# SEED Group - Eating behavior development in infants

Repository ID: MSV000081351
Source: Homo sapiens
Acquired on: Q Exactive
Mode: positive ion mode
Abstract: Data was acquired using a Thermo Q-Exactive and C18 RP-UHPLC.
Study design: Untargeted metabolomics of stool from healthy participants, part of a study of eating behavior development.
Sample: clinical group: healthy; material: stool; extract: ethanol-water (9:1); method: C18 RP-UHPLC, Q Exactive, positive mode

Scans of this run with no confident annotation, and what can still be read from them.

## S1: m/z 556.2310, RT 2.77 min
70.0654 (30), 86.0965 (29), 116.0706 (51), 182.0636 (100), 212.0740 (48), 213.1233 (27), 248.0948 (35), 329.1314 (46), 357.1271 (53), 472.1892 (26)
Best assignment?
Low-mass fragments fit 116.0706 C5H10NO2+, 86.0965 C5H12N+, 70.0654 C4H8N+. Often a marker: 86.0965 (leucine or isoleucine immonium), 70.0654 (proline immonium); isomers are possible.

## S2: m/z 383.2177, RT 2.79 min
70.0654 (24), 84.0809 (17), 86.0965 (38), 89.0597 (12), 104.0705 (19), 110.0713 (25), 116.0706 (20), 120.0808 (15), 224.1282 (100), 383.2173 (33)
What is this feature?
Ion C19H31N2O6+, likely [M+H]+ of C19H30N2O6; structure open. Likely class: Carboxylic acids and derivatives. Estimated probability 0.88.
Annotated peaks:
70.0654 C4H8N+
84.0809 C5H10N+
86.0965 C5H12N+
89.0597 C4H9O2+
104.0705 C4H10NO2+
116.0706 C5H10NO2+
120.0808 C8H10N+
224.1282 C12H18NO3+ (C7H13NO3 lost)
383.2173 precursor
Possible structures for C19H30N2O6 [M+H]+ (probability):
CC(C)CC(NC(=O)C(Cc1ccccc1)NCC(O)C(O)CO)C(=O)O (in silico) 0.14
CCC(C)C(NC(=O)C(Cc1ccccc1)NCC(O)C(O)CO)C(=O)O (in silico) 0.03
something else 0.83

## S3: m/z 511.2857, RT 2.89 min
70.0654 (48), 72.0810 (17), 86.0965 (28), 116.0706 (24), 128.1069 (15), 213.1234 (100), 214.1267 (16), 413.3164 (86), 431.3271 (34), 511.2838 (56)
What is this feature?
Low-mass fragments fit 116.0706 C5H10NO2+, 86.0965 C5H12N+, 72.0810 C4H10N+, 70.0654 C4H8N+. Often a marker: 86.0965 (leucine or isoleucine immonium), 70.0654 (proline immonium); isomers are possible.

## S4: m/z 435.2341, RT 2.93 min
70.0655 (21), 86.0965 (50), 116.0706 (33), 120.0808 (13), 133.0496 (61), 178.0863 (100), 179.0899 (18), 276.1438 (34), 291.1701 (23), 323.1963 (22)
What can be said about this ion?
Low-mass fragments fit 120.0808 C8H10N+, 116.0706 C5H10NO2+, 86.0965 C5H12N+, 70.0655 C4H8N+. Often a marker: 86.0965 (leucine or isoleucine immonium), 70.0655 (proline immonium); isomers are possible.

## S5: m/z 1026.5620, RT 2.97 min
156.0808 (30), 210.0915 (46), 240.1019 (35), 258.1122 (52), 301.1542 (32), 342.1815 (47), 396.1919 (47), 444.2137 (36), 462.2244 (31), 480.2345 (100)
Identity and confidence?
Low-mass fragments fit 156.0808 C11H10N+.

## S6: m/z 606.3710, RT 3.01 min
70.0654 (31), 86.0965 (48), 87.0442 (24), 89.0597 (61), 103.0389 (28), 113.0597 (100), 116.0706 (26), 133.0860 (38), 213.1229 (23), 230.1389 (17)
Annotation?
Ion formula probably C26H56NO14+. A better scan would help confirm this. Estimated probability 0.88.
Annotated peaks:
87.0442 C4H7O2+
89.0597 C4H9O2+
103.0389 C4H7O3+
113.0597 C6H9O2+
133.0860 C6H13O3+
230.1389 C11H20NO4+

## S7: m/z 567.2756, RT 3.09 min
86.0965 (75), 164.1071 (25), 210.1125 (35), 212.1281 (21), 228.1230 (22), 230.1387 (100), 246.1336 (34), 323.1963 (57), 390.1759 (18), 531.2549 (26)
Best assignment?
Precursor loses 2 H2O to 531.2549. Candidate ion formulas, none certain: C24H43N2O13+ (score 0.52, explains 100%). If right, neutral C24H42N2O13, [M+H]+. Assuming C24H43N2O13+: main product ions: 531.2549 C24H39N2O11+, 390.1759 C17H28NO9+, 323.1963 C17H27N2O4+, 246.1336 C11H20NO5+, 230.1387 C11H20NO4+, 228.1230 C11H18NO4+, 212.1281 C11H18NO3+, 210.1125 C11H16NO3+, 164.1071 C10H14NO+, 86.0965 C5H12N+.

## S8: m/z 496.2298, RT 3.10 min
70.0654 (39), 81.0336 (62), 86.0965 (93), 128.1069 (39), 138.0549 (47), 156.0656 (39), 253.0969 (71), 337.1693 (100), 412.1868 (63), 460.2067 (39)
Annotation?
Low-mass fragments fit 156.0656 C7H10NO3+, 86.0965 C5H12N+, 81.0336 C5H5O+, 70.0654 C4H8N+. Often a marker: 86.0965 (leucine or isoleucine immonium), 70.0654 (proline immonium); isomers are possible.

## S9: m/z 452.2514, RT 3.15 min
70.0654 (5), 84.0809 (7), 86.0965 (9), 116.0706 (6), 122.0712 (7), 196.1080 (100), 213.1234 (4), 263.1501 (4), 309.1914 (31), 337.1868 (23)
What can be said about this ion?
Low-mass fragments fit 122.0712 C6H8N3+, 116.0706 C5H10NO2+, 86.0965 C5H12N+, 84.0809 C5H10N+, 70.0654 C4H8N+.

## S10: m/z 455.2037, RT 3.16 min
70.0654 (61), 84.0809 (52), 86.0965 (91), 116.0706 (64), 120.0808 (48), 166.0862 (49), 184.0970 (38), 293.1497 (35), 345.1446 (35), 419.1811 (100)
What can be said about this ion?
Low-mass fragments fit 120.0808 C8H10N+, 116.0706 C5H10NO2+, 86.0965 C5H12N+, 84.0809 C5H10N+, 70.0654 C4H8N+. Often a marker: 120.0808 (phenylalanine immonium), 86.0965 (leucine or isoleucine immonium), 84.0809 (lysine or pipecolate immonium); isomers are possible. Candidate ion formulas, none certain: C21H31N2O9+ (score 0.18, explains 100%).

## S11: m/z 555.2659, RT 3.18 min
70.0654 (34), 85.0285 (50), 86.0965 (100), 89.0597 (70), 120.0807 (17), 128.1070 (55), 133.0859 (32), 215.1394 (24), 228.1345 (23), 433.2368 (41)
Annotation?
Low-mass fragments fit 133.0859 C6H13O3+, 128.1070 C7H14NO+, 120.0807 C8H10N+, 89.0597 C4H9O2+, 86.0965 C5H12N+, 85.0285 C4H5O2+, 70.0654 C4H8N+. Often a marker: 133.0859 (polyethylene glycol unit), 120.0807 (phenylalanine immonium), 89.0597 (polyethylene glycol unit); isomers are possible. Candidate ion formulas, none certain: C25H39N4O10+ (score 0.11, explains 94%).

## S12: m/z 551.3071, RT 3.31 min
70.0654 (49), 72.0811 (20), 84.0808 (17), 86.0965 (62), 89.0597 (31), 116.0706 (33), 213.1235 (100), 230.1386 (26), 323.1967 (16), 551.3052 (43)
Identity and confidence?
Low-mass fragments fit 116.0706 C5H10NO2+, 89.0597 C4H9O2+, 86.0965 C5H12N+, 84.0808 C5H10N+, 72.0811 C4H10N+, 70.0654 C4H8N+. Often a marker: 89.0597 (polyethylene glycol unit), 86.0965 (leucine or isoleucine immonium), 84.0808 (lysine or pipecolate immonium); isomers are possible. Candidate ion formulas, none certain: C27H43N4O8+ (score 0.10, explains 100%).

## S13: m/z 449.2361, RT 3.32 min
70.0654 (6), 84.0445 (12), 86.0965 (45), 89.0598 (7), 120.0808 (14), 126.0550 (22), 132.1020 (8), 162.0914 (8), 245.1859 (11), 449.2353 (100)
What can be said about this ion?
Low-mass fragments fit 132.1020 C6H14NO2+, 126.0550 C6H8NO2+, 120.0808 C8H10N+, 89.0598 C4H9O2+, 86.0965 C5H12N+, 84.0445 C4H6NO+, 70.0654 C4H8N+. Often a marker: 120.0808 (phenylalanine immonium), 89.0598 (polyethylene glycol unit), 86.0965 (leucine or isoleucine immonium); isomers are possible.

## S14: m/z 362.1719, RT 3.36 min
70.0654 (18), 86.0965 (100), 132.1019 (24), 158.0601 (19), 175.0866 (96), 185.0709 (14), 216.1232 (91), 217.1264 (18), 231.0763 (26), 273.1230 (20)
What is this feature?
Low-mass fragments fit 132.1019 C6H14NO2+, 86.0965 C5H12N+, 70.0654 C4H8N+. Often a marker: 86.0965 (leucine or isoleucine immonium), 70.0654 (proline immonium); isomers are possible. Candidate ion formulas, none certain: C18H24N3O5+ (score 0.32, explains 95%).

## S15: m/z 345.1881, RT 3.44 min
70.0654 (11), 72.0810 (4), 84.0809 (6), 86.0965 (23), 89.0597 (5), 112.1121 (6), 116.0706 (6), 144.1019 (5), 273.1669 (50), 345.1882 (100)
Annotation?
Low-mass fragments fit 116.0706 C5H10NO2+, 112.1121 C7H14N+, 89.0597 C4H9O2+, 86.0965 C5H12N+, 84.0809 C5H10N+, 72.0810 C4H10N+, 70.0654 C4H8N+. Often a marker: 86.0965 (leucine or isoleucine immonium), 70.0654 (proline immonium); isomers are possible.

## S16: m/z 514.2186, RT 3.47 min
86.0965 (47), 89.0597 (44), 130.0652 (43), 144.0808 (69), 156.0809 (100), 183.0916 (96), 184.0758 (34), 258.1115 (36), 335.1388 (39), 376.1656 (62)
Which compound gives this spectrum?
Low-mass fragments fit 156.0809 C11H10N+, 144.0808 C10H10N+, 130.0652 C9H8N+, 89.0597 C4H9O2+, 86.0965 C5H12N+. Often a marker: 130.0652 (indole methylene), 89.0597 (polyethylene glycol unit); isomers are possible.

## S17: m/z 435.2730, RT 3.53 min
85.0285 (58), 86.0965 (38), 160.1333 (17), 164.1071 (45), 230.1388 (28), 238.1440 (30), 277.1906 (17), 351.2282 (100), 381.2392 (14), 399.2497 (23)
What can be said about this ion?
Low-mass fragments fit 164.1071 C10H14NO+, 160.1333 C8H18NO2+, 86.0965 C5H12N+, 85.0285 C4H5O2+. Often a marker: 86.0965 (leucine or isoleucine immonium); isomers are possible.

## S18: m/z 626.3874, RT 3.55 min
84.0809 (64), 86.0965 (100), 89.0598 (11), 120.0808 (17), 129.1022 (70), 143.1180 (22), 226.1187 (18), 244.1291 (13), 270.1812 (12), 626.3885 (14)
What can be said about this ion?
Low-mass fragments fit 143.1180 C7H15N2O+, 120.0808 C8H10N+, 89.0598 C4H9O2+, 86.0965 C5H12N+, 84.0809 C5H10N+. Often a marker: 120.0808 (phenylalanine immonium), 86.0965 (leucine or isoleucine immonium), 84.0809 (lysine or pipecolate immonium); isomers are possible.

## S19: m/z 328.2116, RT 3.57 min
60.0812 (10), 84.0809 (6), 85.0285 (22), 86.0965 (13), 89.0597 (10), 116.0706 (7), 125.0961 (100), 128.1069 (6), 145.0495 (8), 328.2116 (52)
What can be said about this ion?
Ion formula probably C17H30NO5+. Estimated probability 0.66.
Annotated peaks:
60.0812 C3H10N+
84.0809 C5H10N+
85.0285 C4H5O2+
86.0965 C5H12N+
116.0706 C5H10NO2+
125.0961 C8H13O+
128.1069 C7H14NO+
145.0495 C6H9O4+ (C11H21NO lost)
328.2116 precursor

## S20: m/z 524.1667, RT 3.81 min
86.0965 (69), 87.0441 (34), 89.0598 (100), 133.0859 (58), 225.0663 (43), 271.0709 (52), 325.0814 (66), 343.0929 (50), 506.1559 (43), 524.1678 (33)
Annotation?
Precursor loses H2O to 506.1559. Low-mass fragments fit 133.0859 C6H13O3+, 89.0598 C4H9O2+, 87.0441 C4H7O2+, 86.0965 C5H12N+. Often a marker: 133.0859 (polyethylene glycol unit), 89.0598 (polyethylene glycol unit), 86.0965 (leucine or isoleucine immonium); isomers are possible. Candidate ion formulas, none certain: C26H26N3O9+ (score 0.09, explains 100%).

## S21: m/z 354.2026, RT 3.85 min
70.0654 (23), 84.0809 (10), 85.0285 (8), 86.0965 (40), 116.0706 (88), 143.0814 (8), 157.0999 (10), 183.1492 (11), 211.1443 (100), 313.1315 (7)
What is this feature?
Ion C17H28N3O5+, likely [M+H]+ of C17H27N3O5; structure open. Estimated probability 0.71.
Annotated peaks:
70.0654 C4H8N+
84.0809 C5H10N+
85.0285 C4H5O2+
86.0965 C5H12N+
116.0706 C5H10NO2+
143.0814 C6H11N2O2+
183.1492 C10H19N2O+ (C7H9NO4 lost)
211.1443 C11H19N2O2+ (C6H9NO3 lost)

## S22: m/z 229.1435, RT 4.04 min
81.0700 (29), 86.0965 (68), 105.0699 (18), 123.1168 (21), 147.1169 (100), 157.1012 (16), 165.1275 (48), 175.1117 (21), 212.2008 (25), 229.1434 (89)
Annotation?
Precursor loses 3 H2O to 175.1117, CH2O2 + H2O to 165.1275. Low-mass fragments fit 165.1275 C11H17O+, 123.1168 C9H15+, 86.0965 C5H12N+, 81.0700 C6H9+. Often a marker: 86.0965 (leucine or isoleucine immonium); isomers are possible.

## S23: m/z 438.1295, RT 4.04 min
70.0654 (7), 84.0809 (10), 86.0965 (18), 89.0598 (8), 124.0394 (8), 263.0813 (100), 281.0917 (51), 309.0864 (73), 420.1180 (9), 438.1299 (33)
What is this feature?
Ion C22H20N3O7+, likely [M+H]+ of C22H19N3O7; structure open. Estimated probability 0.90.
Annotated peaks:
70.0654 C4H8N+
84.0809 C5H10N+
89.0598 C4H9O2+
124.0394 C6H6NO2+
263.0813 C16H11N2O2+ (C6H9NO5 lost)
281.0917 C16H13N2O3+ (C6H7NO4 lost)
309.0864 C17H13N2O4+ (C5H7NO3 lost)
420.1180 C22H18N3O6+ (H2O lost)
438.1299 precursor
Possible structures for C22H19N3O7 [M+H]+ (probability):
O=C(O)CCC(NC(=O)c1cc2c([nH]c3ccccc32)c(-c2ccc(CO)o2)n1)C(=O)O (in silico) 0.21
something else 0.79

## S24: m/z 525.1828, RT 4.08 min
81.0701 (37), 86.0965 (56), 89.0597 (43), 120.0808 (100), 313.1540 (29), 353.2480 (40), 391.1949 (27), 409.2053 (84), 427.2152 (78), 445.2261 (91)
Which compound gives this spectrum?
Precursor loses SO3 to 445.2261. Low-mass fragments fit 120.0808 C8H10N+, 89.0597 C4H9O2+, 86.0965 C5H12N+, 81.0701 C6H9+. Often a marker: 120.0808 (phenylalanine immonium), 89.0597 (polyethylene glycol unit), 86.0965 (leucine or isoleucine immonium); isomers are possible. Candidate ion formulas, none certain: C23H33N4O6S2+ (score 0.14, explains 96%).

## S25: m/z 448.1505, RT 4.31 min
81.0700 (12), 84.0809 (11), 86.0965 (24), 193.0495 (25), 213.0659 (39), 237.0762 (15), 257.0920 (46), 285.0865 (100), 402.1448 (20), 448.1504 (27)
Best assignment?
Precursor loses CH2O2 to 402.1448. Candidate ion formulas, none certain: C24H22N3O6+ (score 0.72, explains 100%). If right, neutral C24H21N3O6, [M+H]+. Assuming C24H22N3O6+: assigned ions: 402.1448 C23H20N3O4+, 285.0865 C15H13N2O4+, 257.0920 C14H13N2O3+, 237.0762 C12H13O5+, 213.0659 C12H9N2O2+, 193.0495 C10H9O4+, 86.0965 C5H12N+, 84.0809 C5H10N+, 81.0700 C6H9+.

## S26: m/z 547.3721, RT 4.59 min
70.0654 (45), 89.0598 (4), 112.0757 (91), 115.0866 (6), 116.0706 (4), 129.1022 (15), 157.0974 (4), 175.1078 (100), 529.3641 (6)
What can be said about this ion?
Ion formula probably C31H51N2O6+. Estimated probability 0.82.
Annotated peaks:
70.0654 C4H8N+
112.0757 C6H10NO+
115.0866 C5H11N2O+
129.1022 C6H13N2O+
175.1078 C7H15N2O3+
529.3641 C31H49N2O5+ (H2O lost)

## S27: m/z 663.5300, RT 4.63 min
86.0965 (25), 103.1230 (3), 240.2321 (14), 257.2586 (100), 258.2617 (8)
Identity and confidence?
Low-mass fragments fit 86.0965 C5H12N+. Often a marker: 86.0965 (leucine or isoleucine immonium); isomers are possible. Candidate ion formulas, none certain: C39H71N2O6+ (score 0.20, explains 86%).

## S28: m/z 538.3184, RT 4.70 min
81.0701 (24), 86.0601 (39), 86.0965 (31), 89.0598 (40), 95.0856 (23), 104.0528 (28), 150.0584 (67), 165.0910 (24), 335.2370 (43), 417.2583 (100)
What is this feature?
Ion C29H48NO6S+, likely [M+H]+ of C29H47NO6S; structure open. A better scan would help confirm this. Estimated probability 0.80.
Annotated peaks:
81.0701 C6H9+
86.0601 C4H8NO+
86.0965 C5H12N+
95.0856 C7H11+
104.0528 C4H10NS+
150.0584 C5H12NO2S+
165.0910 C10H13O2+
Possible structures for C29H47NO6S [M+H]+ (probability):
CSCCC(NC(=O)CCC(C)C1CCC2C3C(=O)CC4CC(O)CCC4(C)C3CC(O)C12C)C(=O)O (in silico) 0.09
CSCCC(NC(=O)CCC(C)C1CCC2C3C(=O)C(O)C4CC(O)CCC4(C)C3CCC12C)C(=O)O (in silico) 0.03
something else 0.88

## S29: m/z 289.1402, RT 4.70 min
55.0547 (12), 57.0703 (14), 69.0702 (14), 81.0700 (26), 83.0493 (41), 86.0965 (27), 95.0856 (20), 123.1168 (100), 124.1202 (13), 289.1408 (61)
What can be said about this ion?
Low-mass fragments fit 123.1168 C9H15+, 95.0856 C7H11+, 86.0965 C5H12N+, 83.0493 C5H7O+, 81.0700 C6H9+, 69.0702 C5H9+, 57.0703 C4H9+, 55.0547 C4H7+. Often a marker: 86.0965 (leucine or isoleucine immonium); isomers are possible. Candidate ion formulas, none certain: C12H21N2O6+ (score 0.08, explains 95%).

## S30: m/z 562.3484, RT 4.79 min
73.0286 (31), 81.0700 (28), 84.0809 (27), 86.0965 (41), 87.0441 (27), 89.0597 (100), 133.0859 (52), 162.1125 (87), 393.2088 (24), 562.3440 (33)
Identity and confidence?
Low-mass fragments fit 162.1125 C7H16NO3+, 89.0597 C4H9O2+, 87.0441 C4H7O2+, 86.0965 C5H12N+, 84.0809 C5H10N+, 81.0700 C6H9+, 73.0286 C3H5O2+. Often a marker: 89.0597 (polyethylene glycol unit), 86.0965 (leucine or isoleucine immonium), 84.0809 (lysine or pipecolate immonium); isomers are possible. Candidate ion formulas, none certain: C30H48N3O7+ (score 0.42, explains 92%).

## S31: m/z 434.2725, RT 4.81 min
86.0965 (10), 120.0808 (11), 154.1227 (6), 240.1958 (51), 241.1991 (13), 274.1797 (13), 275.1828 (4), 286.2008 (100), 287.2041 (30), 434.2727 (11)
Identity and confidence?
Ion formula probably C24H37N2O5+. What was isolated is the M+1 isotope of that ion. Estimated probability 0.67.

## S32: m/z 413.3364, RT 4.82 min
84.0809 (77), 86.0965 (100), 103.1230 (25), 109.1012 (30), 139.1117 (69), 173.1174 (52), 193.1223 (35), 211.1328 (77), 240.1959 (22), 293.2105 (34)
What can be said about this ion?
Candidate ion formulas, none certain: C23H45N2O4+ (score 0.73, explains 95%). If right, neutral C23H44N2O4, [M+H]+. Assuming C23H45N2O4+: peaks explained: 240.1959 C14H26NO2+, 211.1328 C12H19O3+, 193.1223 C12H17O2+, 173.1174 C9H17O3+, 139.1117 C9H15O+, 109.1012 C8H13+, 103.1230 C5H15N2+, 86.0965 C5H12N+, 84.0809 C5H10N+.

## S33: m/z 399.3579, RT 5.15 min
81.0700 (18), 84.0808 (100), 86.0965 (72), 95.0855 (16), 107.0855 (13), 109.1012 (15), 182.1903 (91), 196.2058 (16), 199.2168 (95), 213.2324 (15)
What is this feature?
Candidate ion formulas, none certain: C23H47N2O3+ (score 0.66, explains 93%). If right, neutral C23H46N2O3, [M+H]+. Assuming C23H47N2O3+: fragments: 213.2324 C13H29N2+, 199.2168 C12H27N2+, 196.2058 C13H26N+, 182.1903 C12H24N+, 109.1012 C8H13+, 107.0855 C8H11+, 95.0855 C7H11+, 86.0965 C5H12N+, 84.0808 C5H10N+, 81.0700 C6H9+.

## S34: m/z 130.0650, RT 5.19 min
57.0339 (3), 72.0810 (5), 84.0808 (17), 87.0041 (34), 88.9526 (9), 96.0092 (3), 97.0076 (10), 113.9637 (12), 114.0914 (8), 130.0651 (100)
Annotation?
Ion formula probably C9H8N+. Possibly formed in the source.
